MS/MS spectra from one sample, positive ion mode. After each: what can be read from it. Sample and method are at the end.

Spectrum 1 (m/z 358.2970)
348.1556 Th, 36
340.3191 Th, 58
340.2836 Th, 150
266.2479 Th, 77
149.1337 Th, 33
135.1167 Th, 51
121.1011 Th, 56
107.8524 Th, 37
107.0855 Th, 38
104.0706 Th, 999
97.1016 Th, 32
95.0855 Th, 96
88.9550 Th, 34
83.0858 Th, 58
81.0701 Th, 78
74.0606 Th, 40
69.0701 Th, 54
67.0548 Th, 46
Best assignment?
Fragments with one fitting formula: 135.1167 C10H15+, 121.1011 C9H13+, 104.0706 C4H10NO2+, 95.0855 C7H11+, 83.0858 C6H11+, 81.0701 C6H9+, 69.0701 C5H9+. Retention time: 442 s.

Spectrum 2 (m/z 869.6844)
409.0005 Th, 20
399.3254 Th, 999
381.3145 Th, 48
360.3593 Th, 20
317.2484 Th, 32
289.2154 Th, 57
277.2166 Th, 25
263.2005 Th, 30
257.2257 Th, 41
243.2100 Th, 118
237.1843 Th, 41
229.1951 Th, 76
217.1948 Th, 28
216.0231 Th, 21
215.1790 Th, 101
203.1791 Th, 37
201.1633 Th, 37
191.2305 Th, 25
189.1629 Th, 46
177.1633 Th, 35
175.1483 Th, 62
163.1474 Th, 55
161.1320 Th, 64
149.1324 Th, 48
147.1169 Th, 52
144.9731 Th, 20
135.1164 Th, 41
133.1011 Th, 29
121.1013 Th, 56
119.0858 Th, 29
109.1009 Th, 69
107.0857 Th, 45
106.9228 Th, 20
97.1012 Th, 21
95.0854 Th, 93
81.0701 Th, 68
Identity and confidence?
Ion formula probably C54H93O8+. Likely class: Steroids and steroid derivatives. Estimated probability 0.86. Retention time: 411 s.
Ranked candidates for C27H46O4 [2M+H]+: 3beta,7beta-Dihydroxy-5beta-cholestan-26-oic acid, CC(CCCC(C)C1CCC2C3C(O)CC4CC(O)CCC4(C)C3CCC12C)C(=O)O (30%) | other (70%)
Peak formulas, by exact mass: 81.0701 C6H9+ | 95.0854 C7H11+ | 107.0857 C8H11+ | 109.1009 C8H13+ | 121.1013 C9H13+ | 135.1164 C10H15+ | 147.1169 C11H15+ | 149.1324 C11H17+ | 161.1320 C12H17+ | 163.1474 C12H19+ | 175.1483 C13H19+ | 189.1629 C14H21+ | 215.1790 C16H23+ | 229.1951 C17H25+ | 237.1843 C15H25O2+ | 243.2100 C18H27+ | 257.2257 C19H29+ | 289.2154 C19H29O2+ | 381.3145 C27H41O+ | 399.3254 C27H43O2+

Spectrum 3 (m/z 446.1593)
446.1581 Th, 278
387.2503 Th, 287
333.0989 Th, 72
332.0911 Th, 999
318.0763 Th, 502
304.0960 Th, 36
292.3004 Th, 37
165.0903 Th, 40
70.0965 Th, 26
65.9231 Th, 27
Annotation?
Tentative formulas, best first: C26H24NO6+, score 0.81. If C26H24NO6+: fragment formulas: 332.0911 C20H14NO4+, 318.0763 C19H12NO4+, 165.0903 C10H13O2+. Retention time: 392 s.

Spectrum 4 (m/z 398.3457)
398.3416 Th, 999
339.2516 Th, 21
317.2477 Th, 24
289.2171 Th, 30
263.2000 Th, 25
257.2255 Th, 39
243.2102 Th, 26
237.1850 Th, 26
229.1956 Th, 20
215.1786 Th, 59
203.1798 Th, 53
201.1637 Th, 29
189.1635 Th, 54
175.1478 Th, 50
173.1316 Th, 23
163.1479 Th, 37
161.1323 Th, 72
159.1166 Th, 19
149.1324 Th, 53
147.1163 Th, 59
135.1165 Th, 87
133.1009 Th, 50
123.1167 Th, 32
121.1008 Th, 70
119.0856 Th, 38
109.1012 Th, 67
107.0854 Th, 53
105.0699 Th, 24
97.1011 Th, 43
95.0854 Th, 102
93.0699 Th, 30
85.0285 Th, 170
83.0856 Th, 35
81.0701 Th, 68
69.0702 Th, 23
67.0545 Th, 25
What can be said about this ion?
Fragments with one fitting formula: 163.1479 C12H19+, 161.1323 C12H17+, 159.1166 C12H15+, 149.1324 C11H17+, 147.1163 C11H15+, 135.1165 C10H15+, 133.1009 C10H13+, 123.1167 C9H15+, 121.1008 C9H13+, 119.0856 C9H11+, 109.1012 C8H13+, 107.0854 C8H11+, 105.0699 C8H9+, 97.1011 C7H13+, 95.0854 C7H11+, 93.0699 C7H9+, 85.0285 C4H5O2+, 83.0856 C6H11+, 81.0701 C6H9+, 69.0702 C5H9+, 67.0545 C5H7+. Retention time: 401 s.

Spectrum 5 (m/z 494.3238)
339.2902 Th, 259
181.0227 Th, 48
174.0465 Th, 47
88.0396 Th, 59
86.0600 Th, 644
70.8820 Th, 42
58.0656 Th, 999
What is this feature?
Ion formula probably C24H49NO7P+. Estimated probability 0.61. Retention time: 387 s.
Peak formulas, by exact mass: 58.0656 C3H8N+ | 86.0600 C4H8NO+ | 88.0396 C3H6NO2+ | 339.2902 C21H39O3+

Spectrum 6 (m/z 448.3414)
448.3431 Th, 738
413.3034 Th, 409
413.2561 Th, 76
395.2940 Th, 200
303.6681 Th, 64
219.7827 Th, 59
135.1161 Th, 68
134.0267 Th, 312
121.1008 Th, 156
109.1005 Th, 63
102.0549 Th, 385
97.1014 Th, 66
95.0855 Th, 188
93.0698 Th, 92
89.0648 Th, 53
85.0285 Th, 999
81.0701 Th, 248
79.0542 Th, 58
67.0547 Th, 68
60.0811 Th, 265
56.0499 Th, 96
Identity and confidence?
Ion formula probably C27H46NO4+. Estimated probability 0.83. Retention time: 394 s.
Peak formulas, by exact mass: 56.0499 C3H6N+ | 60.0811 C3H10N+ | 67.0547 C5H7+ | 79.0542 C6H7+ | 81.0701 C6H9+ | 85.0285 C4H5O2+ | 93.0698 C7H9+ | 95.0855 C7H11+ | 97.1014 C7H13+ | 102.0549 C4H8NO2+ | 109.1005 C8H13+ | 121.1008 C9H13+ | 135.1161 C10H15+ | 395.2940 C27H39O2+ | 413.3034 C27H41O3+ | 448.3431 C27H46NO4+ precursor

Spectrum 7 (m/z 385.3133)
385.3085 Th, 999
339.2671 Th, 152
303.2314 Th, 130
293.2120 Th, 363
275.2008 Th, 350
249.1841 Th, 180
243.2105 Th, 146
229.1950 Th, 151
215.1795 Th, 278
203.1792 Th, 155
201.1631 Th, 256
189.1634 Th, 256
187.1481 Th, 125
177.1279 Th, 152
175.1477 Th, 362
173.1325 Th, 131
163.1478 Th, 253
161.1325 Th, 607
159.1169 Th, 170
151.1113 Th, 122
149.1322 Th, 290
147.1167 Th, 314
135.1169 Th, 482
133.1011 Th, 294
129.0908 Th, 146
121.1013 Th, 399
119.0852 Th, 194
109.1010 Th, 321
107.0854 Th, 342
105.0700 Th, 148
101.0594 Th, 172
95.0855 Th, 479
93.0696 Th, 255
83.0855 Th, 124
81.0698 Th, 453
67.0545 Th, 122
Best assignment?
Fragments with one fitting formula: 173.1325 C13H17+, 163.1478 C12H19+, 161.1325 C12H17+, 159.1169 C12H15+, 151.1113 C10H15O+, 149.1322 C11H17+, 147.1167 C11H15+, 135.1169 C10H15+, 133.1011 C10H13+, 129.0908 C7H13O2+, 121.1013 C9H13+, 119.0852 C9H11+, 109.1010 C8H13+, 107.0854 C8H11+, 105.0700 C8H9+, 101.0594 C5H9O2+, 95.0855 C7H11+, 93.0696 C7H9+, 83.0855 C6H11+, 81.0698 C6H9+, 67.0545 C5H7+. Retention time: 386 s.

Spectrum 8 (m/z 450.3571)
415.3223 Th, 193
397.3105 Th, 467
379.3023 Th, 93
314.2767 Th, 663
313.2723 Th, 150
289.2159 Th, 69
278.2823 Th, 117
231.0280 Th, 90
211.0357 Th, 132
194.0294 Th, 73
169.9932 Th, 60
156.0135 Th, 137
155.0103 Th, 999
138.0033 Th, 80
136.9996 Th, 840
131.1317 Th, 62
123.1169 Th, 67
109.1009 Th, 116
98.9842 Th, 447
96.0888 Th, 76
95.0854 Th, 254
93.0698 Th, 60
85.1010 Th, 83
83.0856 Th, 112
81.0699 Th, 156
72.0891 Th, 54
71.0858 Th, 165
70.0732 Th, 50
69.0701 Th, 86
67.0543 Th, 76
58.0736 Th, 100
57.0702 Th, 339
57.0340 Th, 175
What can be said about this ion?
Ion formula C27H48NO4+; adduct and structure open. A better scan would help confirm this. Some main peaks are unassigned, so the spectrum may be mixed. Retention time: 381 s.

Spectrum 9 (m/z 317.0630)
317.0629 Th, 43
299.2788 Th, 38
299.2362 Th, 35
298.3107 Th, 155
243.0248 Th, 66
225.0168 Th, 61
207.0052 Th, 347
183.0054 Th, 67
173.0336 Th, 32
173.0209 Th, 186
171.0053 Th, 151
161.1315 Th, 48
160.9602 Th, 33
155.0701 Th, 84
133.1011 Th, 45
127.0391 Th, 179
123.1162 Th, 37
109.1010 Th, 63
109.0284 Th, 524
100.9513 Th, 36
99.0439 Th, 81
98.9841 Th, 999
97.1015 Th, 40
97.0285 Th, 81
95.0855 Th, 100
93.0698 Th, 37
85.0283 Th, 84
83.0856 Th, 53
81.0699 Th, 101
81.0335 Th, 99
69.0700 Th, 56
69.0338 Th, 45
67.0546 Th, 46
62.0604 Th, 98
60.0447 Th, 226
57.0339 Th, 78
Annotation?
Ion C9H18O10P+, likely [M+H]+ of C9H17O10P; structure open. Estimated probability 0.79. Retention time: 388 s.
Peak formulas, by exact mass: 57.0339 C3H5O+ | 67.0546 C5H7+ | 69.0338 C4H5O+ | 69.0700 C5H9+ | 81.0335 C5H5O+ | 81.0699 C6H9+ | 83.0856 C6H11+ | 85.0283 C4H5O2+ | 95.0855 C7H11+ | 97.0285 C5H5O2+ | 98.9841 H4O4P+ | 99.0439 C5H7O2+ | 109.0284 C6H5O2+ | 109.1010 C8H13+ | 127.0391 C6H7O3+ | 155.0701 C8H11O3+ | 171.0053 C3H8O6P+ | 173.0209 C3H10O6P+ | 183.0054 C4H8O6P+ | 207.0052 C6H8O6P+ | 317.0629 C9H18O10P+ precursor

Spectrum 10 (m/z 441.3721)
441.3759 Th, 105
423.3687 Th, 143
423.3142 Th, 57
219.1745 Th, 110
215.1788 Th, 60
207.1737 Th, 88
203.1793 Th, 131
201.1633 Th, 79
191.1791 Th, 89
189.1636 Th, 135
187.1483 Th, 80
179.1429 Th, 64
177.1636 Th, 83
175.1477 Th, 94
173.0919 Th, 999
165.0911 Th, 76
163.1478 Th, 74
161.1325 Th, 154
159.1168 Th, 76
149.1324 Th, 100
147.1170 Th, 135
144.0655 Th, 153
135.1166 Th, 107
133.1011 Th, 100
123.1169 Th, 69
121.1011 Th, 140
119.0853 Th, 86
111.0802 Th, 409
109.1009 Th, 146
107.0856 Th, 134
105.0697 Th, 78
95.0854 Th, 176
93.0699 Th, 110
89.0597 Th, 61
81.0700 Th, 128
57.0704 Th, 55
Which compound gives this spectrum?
Ion formula C30H49O2+; adduct and structure open. Estimated probability 0.98. Retention time: 413 s.
Ranked candidates for C30H48O2 [M+H]+: Soyaspongenol C, CC1(C)C=CC2(C)CCC3(C)C(=CCC4C5(C)CCC(O)C(C)(CO)C5CCC43C)C2C1 (20%) | Betulinaldehyde, C=C(C)C1CCC2(C=O)CCC3(C)C(CCC4C5(C)CCC(O)C(C)(C)C5CCC43C)C12 (6%) | ursolic aldehyde, CC1CCC2(C=O)CCC3(C)C(=CCC4C5(C)CCC(O)C(C)(C)C5CCC43C)C2C1C (4%) | Oleanolic aldehyde, CC1(C)CCC2(C=O)CCC3(C)C(=CCC4C5(C)CCC(O)C(C)(C)C5CCC43C)C2C1 (3%) | 22-Hydoxy-2-hopen-1-one, CC(C)(O)C1CCC2(C)C1CCC1(C)C2CCC2C3(C)C(=O)C=CC(C)(C)C3CCC21C (3%) | other (64%)
Peak formulas, by exact mass: 57.0704 C4H9+ | 81.0700 C6H9+ | 93.0699 C7H9+ | 95.0854 C7H11+ | 105.0697 C8H9+ | 107.0856 C8H11+ | 109.1009 C8H13+ | 111.0802 C7H11O+ | 119.0853 C9H11+ | 121.1011 C9H13+ | 123.1169 C9H15+ | 133.1011 C10H13+ | 135.1166 C10H15+ | 147.1170 C11H15+ | 149.1324 C11H17+ | 159.1168 C12H15+ | 161.1325 C12H17+ | 163.1478 C12H19+ | 165.0911 C10H13O2+ | 175.1477 C13H19+ | 177.1636 C13H21+ | 179.1429 C12H19O+ | 187.1483 C14H19+ | 189.1636 C14H21+ | 191.1791 C14H23+ | 201.1633 C15H21+ | 203.1793 C15H23+ | 207.1737 C14H23O+ | 215.1788 C16H23+ | 219.1745 C15H23O+ | 441.3759 C30H49O2+ precursor

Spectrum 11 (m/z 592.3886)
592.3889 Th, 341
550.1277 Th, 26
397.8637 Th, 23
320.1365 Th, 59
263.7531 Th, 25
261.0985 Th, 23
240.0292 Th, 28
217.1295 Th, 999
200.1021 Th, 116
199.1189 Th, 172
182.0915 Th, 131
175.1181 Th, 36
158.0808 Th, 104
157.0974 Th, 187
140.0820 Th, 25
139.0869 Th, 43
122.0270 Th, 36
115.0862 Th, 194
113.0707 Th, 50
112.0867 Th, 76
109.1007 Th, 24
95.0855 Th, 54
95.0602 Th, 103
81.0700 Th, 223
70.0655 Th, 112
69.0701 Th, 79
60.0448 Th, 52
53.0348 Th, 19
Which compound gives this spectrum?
Ion formula probably C31H54N5O4S+. Estimated probability 0.87. Retention time: 382 s.
Peak formulas, by exact mass: 60.0448 C2H6NO+ | 69.0701 C5H9+ | 70.0655 C4H8N+ | 81.0700 C6H9+ | 95.0602 C5H7N2+ | 95.0855 C7H11+ | 112.0867 C5H10N3+ | 113.0707 C5H9N2O+ | 115.0862 C5H11N2O+ | 139.0869 C7H11N2O+ | 157.0974 C7H13N2O2+ | 158.0808 C7H12NO3+ | 182.0915 C8H12N3O2+ | 199.1189 C8H15N4O2+ | 200.1021 C8H14N3O3+ | 217.1295 C8H17N4O3+ | 592.3889 C31H54N5O4S+ precursor

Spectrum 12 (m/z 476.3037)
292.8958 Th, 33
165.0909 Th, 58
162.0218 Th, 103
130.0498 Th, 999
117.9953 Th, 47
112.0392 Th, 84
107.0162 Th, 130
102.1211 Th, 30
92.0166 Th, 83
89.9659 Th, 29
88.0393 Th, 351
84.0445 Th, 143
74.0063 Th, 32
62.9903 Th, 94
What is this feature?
Tentative formulas, best first: C24H46NO6S+, score 0.87. Top candidate: [M+H]+ of C24H45NO6S. If C24H46NO6S+: fragments: 165.0909 C10H13O2+, 162.0218 C5H8NO3S+, 130.0498 C5H8NO3+, 117.9953 C3H4NO2S+, 112.0392 C5H6NO2+, 107.0162 C3H7O2S+, 92.0166 C2H6NOS+, 88.0393 C3H6NO2+, 84.0445 C4H6NO+, 62.9903 CH3OS+. Retention time: 434 s.

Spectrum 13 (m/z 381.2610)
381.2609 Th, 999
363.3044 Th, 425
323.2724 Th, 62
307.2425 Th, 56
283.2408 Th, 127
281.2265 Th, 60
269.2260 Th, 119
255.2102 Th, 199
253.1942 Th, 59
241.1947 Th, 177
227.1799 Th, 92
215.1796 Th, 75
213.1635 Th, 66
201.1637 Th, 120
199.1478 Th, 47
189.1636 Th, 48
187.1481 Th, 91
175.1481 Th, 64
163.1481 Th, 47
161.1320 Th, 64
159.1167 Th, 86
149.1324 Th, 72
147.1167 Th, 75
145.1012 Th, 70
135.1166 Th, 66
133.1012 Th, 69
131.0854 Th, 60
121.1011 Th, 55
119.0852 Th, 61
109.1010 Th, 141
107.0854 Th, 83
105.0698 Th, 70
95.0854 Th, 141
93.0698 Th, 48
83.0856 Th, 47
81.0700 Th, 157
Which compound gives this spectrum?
Ion C20H38NaO5+, likely [M+Na]+ of C20H38O5; structure open. A better scan would help confirm this. Estimated probability 0.91. Retention time: 406 s.
Peak formulas, by exact mass: 81.0700 C6H9+ | 83.0856 C6H11+ | 93.0698 C7H9+ | 95.0854 C7H11+ | 105.0698 C8H9+ | 107.0854 C8H11+ | 109.1010 C8H13+ | 119.0852 C9H11+ | 121.1011 C9H13+ | 131.0854 C10H11+ | 133.1012 C10H13+ | 135.1166 C10H15+ | 145.1012 C11H13+ | 147.1167 C11H15+ | 149.1324 C11H17+ | 159.1167 C12H15+ | 161.1320 C12H17+ | 163.1481 C12H19+ | 175.1481 C13H19+ | 187.1481 C14H19+ | 189.1636 C14H21+ | 199.1478 C15H19+ | 201.1637 C15H21+ | 227.1799 C17H23+ | 241.1947 C18H25+ | 253.1942 C19H25+ | 255.2102 C19H27+ | 381.2609 C20H38NaO5+ precursor

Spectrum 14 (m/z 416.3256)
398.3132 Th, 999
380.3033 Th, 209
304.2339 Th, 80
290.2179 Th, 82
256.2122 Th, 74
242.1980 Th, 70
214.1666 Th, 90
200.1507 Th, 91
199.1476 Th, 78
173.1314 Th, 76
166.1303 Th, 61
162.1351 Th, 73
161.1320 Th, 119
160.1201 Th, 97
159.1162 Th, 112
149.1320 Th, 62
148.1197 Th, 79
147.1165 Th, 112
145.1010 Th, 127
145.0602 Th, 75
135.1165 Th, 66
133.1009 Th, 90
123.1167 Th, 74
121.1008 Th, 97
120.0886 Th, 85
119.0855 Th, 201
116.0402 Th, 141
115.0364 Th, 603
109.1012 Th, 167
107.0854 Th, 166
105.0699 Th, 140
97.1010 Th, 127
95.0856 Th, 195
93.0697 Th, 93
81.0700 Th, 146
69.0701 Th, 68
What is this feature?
Ion formula C27H43O3+; adduct and structure open. The selected precursor is its M+1 isotope peak. Retention time: 381 s.

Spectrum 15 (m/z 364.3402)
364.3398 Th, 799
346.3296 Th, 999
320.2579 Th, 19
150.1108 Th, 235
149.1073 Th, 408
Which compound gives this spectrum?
Ion formula C23H43N2O+; adduct and structure open. The selected precursor is its M+1 isotope peak. Retention time: 424 s.

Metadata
Source given for the study: environmental samples
MS platform: Q Exactive
Preparation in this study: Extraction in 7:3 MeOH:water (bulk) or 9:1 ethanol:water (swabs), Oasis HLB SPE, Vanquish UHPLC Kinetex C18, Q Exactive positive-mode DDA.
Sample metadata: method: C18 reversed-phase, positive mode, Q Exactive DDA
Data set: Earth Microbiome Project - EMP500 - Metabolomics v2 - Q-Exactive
